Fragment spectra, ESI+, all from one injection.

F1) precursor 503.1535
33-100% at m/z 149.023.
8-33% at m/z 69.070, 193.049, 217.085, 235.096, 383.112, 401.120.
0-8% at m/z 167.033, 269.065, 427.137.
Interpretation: Likely formula C25H26O11 ([M+H]+, ion C25H27O11+). Eluted at 15.1 min.
Assigned peaks: 69.070 = C5H9+ | 149.023 = C8H5O3+ | 167.033 = C8H7O4+ | 193.049 = C10H9O4+ | 217.085 = C13H13O3+ | 235.096 = C13H15O4+ | 269.065 = C12H13O7+ | 383.112 = C21H19O7+ (C4H8O4 lost) | 427.137 = C23H23O8+ (C2H4O3 lost)

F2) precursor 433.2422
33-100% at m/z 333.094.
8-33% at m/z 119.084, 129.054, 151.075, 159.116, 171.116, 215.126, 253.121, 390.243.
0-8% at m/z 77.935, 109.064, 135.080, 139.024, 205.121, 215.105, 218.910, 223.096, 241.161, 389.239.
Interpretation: Ion formula C21H37O9+; adduct and structure open. This scan alone may not settle the call. Eluted at 15.2 min.

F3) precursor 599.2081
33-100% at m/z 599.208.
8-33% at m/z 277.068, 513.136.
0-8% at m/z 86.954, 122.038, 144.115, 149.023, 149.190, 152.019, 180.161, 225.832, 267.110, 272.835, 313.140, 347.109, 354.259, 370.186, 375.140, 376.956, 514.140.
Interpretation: Tentative composition C29H36NaO12+. This scan alone may not settle the call. Eluted at 14.6 min.
Assigned peaks: 149.023 = C8H5O3+ | 277.068 = C12H14NaO6+ | 313.140 = C17H22NaO4+ | 347.109 = C16H20NaO7+ | 375.140 = C18H24NaO7+ | 599.208 = precursor

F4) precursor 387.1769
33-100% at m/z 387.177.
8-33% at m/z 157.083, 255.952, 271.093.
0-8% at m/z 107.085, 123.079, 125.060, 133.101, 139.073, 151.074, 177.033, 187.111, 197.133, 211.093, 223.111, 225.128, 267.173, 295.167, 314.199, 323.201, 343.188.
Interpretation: Tentative composition C20H28NaO6+. Eluted at 14.7 min.
Assigned peaks: 107.085 = C8H11+ | 123.079 = C8H11O+ | 125.060 = C7H9O2+ | 133.101 = C10H13+ | 139.073 = C6H12NaO2+ | 151.074 = C9H11O2+ | 157.083 = C6H14NaO3+ | 187.111 = C13H15O+ | 211.093 = C9H16NaO4+ (C11H12O2 lost) | 225.128 = C16H17O+ (C4H11NaO5 lost) | 267.173 = C19H23O+ (CH5NaO5 lost) | 271.093 = C14H16NaO4+ (C6H12O2 lost) | 295.167 = C18H24NaO2+ (C2H4O4 lost) | 343.188 = C19H28NaO4+ (CO2 lost) | 387.177 = precursor

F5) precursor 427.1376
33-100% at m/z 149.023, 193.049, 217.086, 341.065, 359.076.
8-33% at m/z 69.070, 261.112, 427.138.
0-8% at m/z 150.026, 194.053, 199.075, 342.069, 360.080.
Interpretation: Likely formula C23H22O8 ([M+H]+, ion C23H23O8+). Eluted at 14.8 min.
Assigned peaks: 69.070 = C5H9+ | 149.023 = C8H5O3+ | 193.049 = C10H9O4+ | 199.075 = C13H11O2+ | 217.086 = C13H13O3+ | 261.112 = C15H17O4+ (C8H6O4 lost) | 341.065 = C18H13O7+ (C5H10O lost) | 359.076 = C18H15O8+ (C5H8 lost) | 427.138 = precursor

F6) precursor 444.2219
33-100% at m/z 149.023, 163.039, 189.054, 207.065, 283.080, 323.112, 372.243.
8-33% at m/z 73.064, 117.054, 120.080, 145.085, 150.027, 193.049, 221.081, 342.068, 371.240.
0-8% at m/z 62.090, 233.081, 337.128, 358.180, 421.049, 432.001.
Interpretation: Tentative composition C21H34NO9+. Another ion of the same compound would help confirm this. Eluted at 15.0 min.
Assigned peaks: 73.064 = C4H9O+ | 117.054 = C5H9O3+ | 145.085 = C7H13O3+ | 149.023 = C8H5O3+ | 163.039 = C9H7O3+ | 189.054 = C11H9O3+ | 193.049 = C10H9O4+ | 207.065 = C11H11O4+ | 221.081 = C12H13O4+ | 233.081 = C13H13O4+ | 283.080 = C13H15O7+ (C8H19NO2 lost)

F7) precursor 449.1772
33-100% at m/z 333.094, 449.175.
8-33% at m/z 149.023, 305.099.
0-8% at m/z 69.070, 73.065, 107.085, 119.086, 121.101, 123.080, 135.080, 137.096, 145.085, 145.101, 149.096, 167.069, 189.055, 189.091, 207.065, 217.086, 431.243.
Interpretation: Likely formula C21H30O9 ([M+Na]+, ion C21H30NaO9+). Likely class: Benzene and substituted derivatives. Eluted at 14.8 min.
Assigned peaks: 69.070 = C5H9+ | 73.065 = C4H9O+ | 107.085 = C8H11+ | 119.086 = C9H11+ | 121.101 = C9H13+ | 123.080 = C8H11O+ | 135.080 = C9H11O+ | 137.096 = C9H13O+ | 145.085 = C7H13O3+ | 145.101 = C11H13+ | 149.023 = C8H5O3+ | 149.096 = C10H13O+ | 189.055 = C11H9O3+ | 189.091 = C12H13O2+ | 207.065 = C11H11O4+ | 217.086 = C13H13O3+ | 305.099 = C14H18NaO6+ (C7H12O3 lost) | 333.094 = C15H18NaO7+ (C6H12O2 lost) | 449.175 = precursor

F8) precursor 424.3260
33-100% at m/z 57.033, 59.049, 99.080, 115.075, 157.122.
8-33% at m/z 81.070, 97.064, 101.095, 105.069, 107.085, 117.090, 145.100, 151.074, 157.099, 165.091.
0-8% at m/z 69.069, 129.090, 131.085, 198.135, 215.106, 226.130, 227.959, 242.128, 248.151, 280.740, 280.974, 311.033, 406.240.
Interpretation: Tentatively C=CCOCC(C)OCC(C)OCC(C)OCC(C)OCC(C)OCC(C)O (C21H42O7, [M+NH4]+). Likely class: Organooxygen compounds. Eluted at 15.0 min.
Assigned peaks: 57.033 = C3H5O+ | 59.049 = C3H7O+ | 69.069 = C5H9+ | 81.070 = C6H9+ | 97.064 = C6H9O+ | 99.080 = C6H11O+ | 101.095 = C6H13O+ | 105.069 = C8H9+ | 107.085 = C8H11+ | 115.075 = C6H11O2+ | 117.090 = C6H13O2+ | 129.090 = C7H13O2+ | 131.085 = C10H11+ | 145.100 = C11H13+ | 151.074 = C9H11O2+ | 157.122 = C9H17O2+ | 165.091 = C10H13O2+
Possible structures for C21H42O7 [M+NH4]+ (probability): C=CCOCC(C)OCC(C)OCC(C)OCC(C)OCC(C)OCC(C)O (60%) | C=CCOC(C)COC(C)COC(C)COC(C)COC(C)COC(C)CO (in silico) (3%) | not listed (37%)

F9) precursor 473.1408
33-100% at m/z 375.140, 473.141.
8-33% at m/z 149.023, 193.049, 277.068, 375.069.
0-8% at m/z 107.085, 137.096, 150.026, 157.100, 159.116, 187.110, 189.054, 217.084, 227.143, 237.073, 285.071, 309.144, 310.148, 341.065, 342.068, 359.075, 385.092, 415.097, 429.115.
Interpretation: Tentative composition C22H26NaO10+. Eluted at 15.0 min.
Assigned peaks: 107.085 = C8H11+ | 137.096 = C9H13O+ | 149.023 = C8H5O3+ | 157.100 = C12H13+ | 159.116 = C12H15+ | 189.054 = C11H9O3+ | 193.049 = C10H9O4+ | 217.084 = C11H14NaO3+ | 227.143 = C16H19O+ | 237.073 = C10H14NaO5+ | 277.068 = C12H14NaO6+ (C10H12O4 lost) | 359.075 = C18H15O8+ (C4H11NaO2 lost) | 375.069 = C18H15O9+ (C4H11NaO lost) | 375.140 = C18H24NaO7+ (C4H2O3 lost) | 385.092 = C20H17O8+ (C2H9NaO2 lost) | 429.115 = C20H22NaO9+ (C2H4O lost) | 473.141 = precursor

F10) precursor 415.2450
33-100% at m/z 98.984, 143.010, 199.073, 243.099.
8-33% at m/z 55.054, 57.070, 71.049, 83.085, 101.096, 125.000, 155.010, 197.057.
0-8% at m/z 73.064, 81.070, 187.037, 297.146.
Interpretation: Likely formula C18H39O8P ([M+H]+, ion C18H40O8P+). Eluted at 14.9 min.
Assigned peaks: 55.054 = C4H7+ | 57.070 = C4H9+ | 71.049 = C4H7O+ | 73.064 = C4H9O+ | 81.070 = C6H9+ | 83.085 = C6H11+ | 98.984 = H4O4P+ | 101.096 = C6H13O+ | 125.000 = C2H6O4P+ | 143.010 = C2H8O5P+ | 155.010 = C3H8O5P+ | 187.037 = C4H12O6P+ | 197.057 = C6H14O5P+ | 199.073 = C6H16O5P+ | 243.099 = C8H20O6P+ (C10H20O2 lost) | 297.146 = C12H26O6P+ (C6H14O2 lost)
Possible structures for C18H39O8P [M+H]+ (probability): bis(2-butoxyethyl) 2-(3-hydroxybutoxy)ethyl phosphate, CCCCOCCOP(=O)(OCCOCCCC)OCCOCCC(C)O (30%) | bis(2-butoxyethyl) 2-(2-hydroxybutoxy)ethyl phosphate, CCCCOCCOP(=O)(OCCOCCCC)OCCOCC(O)CC (in silico) (6%) | bis(2-butoxyethyl) 2-(4-hydroxybutoxy)ethyl phosphate, CCCCOCCOP(=O)(OCCOCCCC)OCCOCCCCO (5%) | bis(2-butoxyethyl) 2-(1-hydroxybutoxy)ethyl phosphate, CCCCOCCOP(=O)(OCCOCCCC)OCCOC(O)CCC (5%) | not listed (54%)

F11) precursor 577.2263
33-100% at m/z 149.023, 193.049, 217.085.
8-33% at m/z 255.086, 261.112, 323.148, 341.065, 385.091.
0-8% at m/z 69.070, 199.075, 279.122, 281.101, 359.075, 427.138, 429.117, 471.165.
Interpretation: Likely formula C29H36O12 ([M+H]+, ion C29H37O12+). Eluted at 15.0 min.
Assigned peaks: 69.070 = C5H9+ | 149.023 = C8H5O3+ | 193.049 = C10H9O4+ | 199.075 = C13H11O2+ | 217.085 = C13H13O3+ | 255.086 = C12H15O6+ | 261.112 = C15H17O4+ | 279.122 = C15H19O5+ | 281.101 = C14H17O6+ | 323.148 = C17H23O6+ | 341.065 = C18H13O7+ | 359.075 = C18H15O8+ | 385.091 = C20H17O8+ (C9H20O4 lost) | 427.138 = C23H23O8+ (C6H14O4 lost) | 429.117 = C22H21O9+ (C7H16O3 lost) | 471.165 = C25H27O9+ (C4H10O3 lost)

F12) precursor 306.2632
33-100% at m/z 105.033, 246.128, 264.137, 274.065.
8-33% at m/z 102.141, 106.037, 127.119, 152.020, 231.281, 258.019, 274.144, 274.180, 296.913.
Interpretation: Tentative composition C16H36NO4+. This scan alone may not settle the call. Eluted at 14.8 min.

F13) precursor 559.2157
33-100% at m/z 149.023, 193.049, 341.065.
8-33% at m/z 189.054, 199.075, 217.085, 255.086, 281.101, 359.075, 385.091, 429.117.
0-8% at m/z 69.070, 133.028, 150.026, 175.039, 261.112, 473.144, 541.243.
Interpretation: Formula candidates: C29H35O11+ (90% of fragment height). If C29H35O11+: peaks explained: 473.144 C24H25O10+, 429.117 C22H21O9+, 385.091 C20H17O8+, 359.075 C18H15O8+, 341.065 C18H13O7+, 281.101 C14H17O6+, 261.112 C15H17O4+, 255.086 C12H15O6+, 217.085 C13H13O3+, 199.075 C13H11O2+, 193.049 C10H9O4+, 189.054 C11H9O3+, 175.039 C10H7O3+, 149.023 C8H5O3+, 133.028 C8H5O2+, 69.070 C5H9+. Eluted at 14.7 min.

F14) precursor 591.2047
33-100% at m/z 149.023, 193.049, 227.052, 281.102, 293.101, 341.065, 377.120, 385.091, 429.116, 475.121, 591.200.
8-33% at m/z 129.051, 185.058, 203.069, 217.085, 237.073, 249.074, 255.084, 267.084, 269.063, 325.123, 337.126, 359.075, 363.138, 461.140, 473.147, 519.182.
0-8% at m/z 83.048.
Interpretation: Likely formula C27H36O13 ([M+Na]+, ion C27H36NaO13+). This scan alone may not settle the call. Eluted at 14.5 min.
Assigned peaks: 83.048 = C5H7O+ | 129.051 = C4H10NaO3+ | 149.023 = C8H5O3+ | 185.058 = C12H9O2+ | 193.049 = C10H9O4+ | 203.069 = C12H11O3+ | 217.085 = C13H13O3+ | 227.052 = C8H12NaO6+ | 237.073 = C10H14NaO5+ | 255.084 = C10H16NaO6+ | 267.084 = C11H16NaO6+ | 269.063 = C10H14NaO7+ | 281.102 = C14H17O6+ | 293.101 = C15H17O6+ | 337.126 = C17H21O7+ | 359.075 = C18H15O8+ | 377.120 = C17H22NaO8+ | 461.140 = C21H26NaO10+ (C6H10O3 lost) | 475.121 = C21H24NaO11+ (C6H12O2 lost) | 519.182 = C24H32NaO11+ (C3H4O2 lost) | 591.200 = precursor

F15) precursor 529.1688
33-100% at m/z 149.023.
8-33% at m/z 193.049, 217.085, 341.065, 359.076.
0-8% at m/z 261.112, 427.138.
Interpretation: Tentative composition C27H29O11+. Eluted at 15.1 min.
Assigned peaks: 149.023 = C8H5O3+ | 193.049 = C10H9O4+ | 217.085 = C13H13O3+ | 261.112 = C15H17O4+ | 341.065 = C18H13O7+ (C9H16O4 lost) | 359.076 = C18H15O8+ (C9H14O3 lost) | 427.138 = C23H23O8+ (C4H6O3 lost)

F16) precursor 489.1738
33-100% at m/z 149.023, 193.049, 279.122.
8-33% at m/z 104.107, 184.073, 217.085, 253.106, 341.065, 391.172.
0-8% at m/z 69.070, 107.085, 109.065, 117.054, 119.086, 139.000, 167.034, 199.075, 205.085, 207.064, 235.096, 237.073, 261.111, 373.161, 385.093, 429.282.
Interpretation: Tentative composition C25H29O10+. Eluted at 14.5 min.
Assigned peaks: 69.070 = C5H9+ | 107.085 = C8H11+ | 109.065 = C7H9O+ | 117.054 = C5H9O3+ | 119.086 = C9H11+ | 149.023 = C8H5O3+ | 167.034 = C8H7O4+ | 184.073 = C9H12O4+• | 193.049 = C10H9O4+ | 199.075 = C13H11O2+ | 205.085 = C12H13O3+ | 207.064 = C11H11O4+ | 217.085 = C13H13O3+ | 235.096 = C13H15O4+ | 253.106 = C13H17O5+ | 261.111 = C15H17O4+ | 279.122 = C15H19O5+ | 341.065 = C18H13O7+ (C7H16O3 lost)

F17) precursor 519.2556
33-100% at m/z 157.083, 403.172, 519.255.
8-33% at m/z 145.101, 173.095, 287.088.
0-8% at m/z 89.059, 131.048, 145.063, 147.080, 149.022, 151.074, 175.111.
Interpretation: Tentative composition C26H40NaO9+. Eluted at 14.8 min.
Assigned peaks: 89.059 = C4H9O2+ | 131.048 = C9H7O+ | 145.101 = C11H13+ | 147.080 = C10H11O+ | 149.022 = C8H5O3+ | 157.083 = C6H14NaO3+ | 173.095 = C12H13O+ | 175.111 = C12H15O+ | 287.088 = C14H16NaO5+ | 403.172 = C20H28NaO7+ (C6H12O2 lost) | 519.255 = precursor

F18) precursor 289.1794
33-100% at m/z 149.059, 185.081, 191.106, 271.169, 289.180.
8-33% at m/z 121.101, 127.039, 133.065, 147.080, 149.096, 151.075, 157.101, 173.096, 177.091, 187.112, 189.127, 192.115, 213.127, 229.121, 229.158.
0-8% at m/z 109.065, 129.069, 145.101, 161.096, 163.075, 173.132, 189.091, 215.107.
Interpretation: Likely formula C18H24O3 ([M+H]+, ion C18H25O3+). Eluted at 14.6 min.
Assigned peaks: 109.065 = C7H9O+ (C11H16O2 lost) | 121.101 = C9H13+ (C9H12O3 lost) | 127.039 = C6H7O3+ (C12H18 lost) | 129.069 = C10H9+ (C8H16O3 lost) | 133.065 = C9H9O+ (C9H16O2 lost) | 145.101 = C11H13+ (C7H12O3 lost) | 147.080 = C10H11O+ (C8H14O2 lost) | 149.059 = C9H9O2+ (C9H16O lost) | 149.096 = C10H13O+ (C8H12O2 lost) | 151.075 = C9H11O2+ (C9H14O lost) | 157.101 = C12H13+ (C6H12O3 lost) | 161.096 = C11H13O+ (C7H12O2 lost) | 163.075 = C10H11O2+ (C8H14O lost) | 173.096 = C12H13O+ (C6H12O2 lost) | 173.132 = C13H17+ (C5H8O3 lost) | 177.091 = C11H13O2+ (C7H12O lost) | 187.112 = C13H15O+ (C5H10O2 lost) | 189.091 = C12H13O2+ (C6H12O lost) | 189.127 = C13H17O+ (C5H8O2 lost) | 191.106 = C12H15O2+ (C6H10O lost) | 192.115 = C12H16O2+• | 213.127 = C15H17O+ (C3H8O2 lost) | 215.107 = C14H15O2+ (C4H10O lost) | 229.158 = C16H21O+ (C2H4O2 lost) | 271.169 = C18H23O2+ (H2O lost) | 289.180 = precursor

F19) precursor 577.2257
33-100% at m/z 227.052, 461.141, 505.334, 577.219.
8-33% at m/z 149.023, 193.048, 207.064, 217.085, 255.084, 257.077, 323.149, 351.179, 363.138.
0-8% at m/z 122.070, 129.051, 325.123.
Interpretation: Tentative composition C27H38NaO12+. This scan alone may not settle the call. Eluted at 14.6 min.

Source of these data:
Source given for the study: environmental samples
Acquired on: Q Exactive
Study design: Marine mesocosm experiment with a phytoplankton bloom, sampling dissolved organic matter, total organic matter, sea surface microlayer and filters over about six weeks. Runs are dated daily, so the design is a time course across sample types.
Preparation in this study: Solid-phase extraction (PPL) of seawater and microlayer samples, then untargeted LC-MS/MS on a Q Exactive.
Sample: extract: solid-phase extraction (PPL); setting: seaspray mesocosm; material: dissolved organic matter
Dataset: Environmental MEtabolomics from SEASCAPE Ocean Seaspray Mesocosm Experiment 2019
